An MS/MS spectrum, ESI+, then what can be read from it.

{"Id": 1, "PrecursorMz": 701.5468, "mzs": [184.0751, 266.2842, 267.2906, 279.2742, 280.2747, 337.2747, 338.2783, 364.2628, 365.2643, 460.2836, 461.2874, 560.5147, 683.5217], "intensities": [13, 4, 4, 4, 4, 96, 100, 42, 40, 7, 10, 55, 8], "label": ["", "", "", "", "", "C21H37O3+", "", "C22H36O4+•", "", "", "", "C37H68O3+•", ""]}
Result: Tentative composition C40H78O7P+. This ion alone may not settle the call. It comes off at 6.8 min.

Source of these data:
Organism or sample type: Homo sapiens
Material: postmortem serum
Method: positive mode
Clinical group: Sudden Infant Death Syndrome
Project: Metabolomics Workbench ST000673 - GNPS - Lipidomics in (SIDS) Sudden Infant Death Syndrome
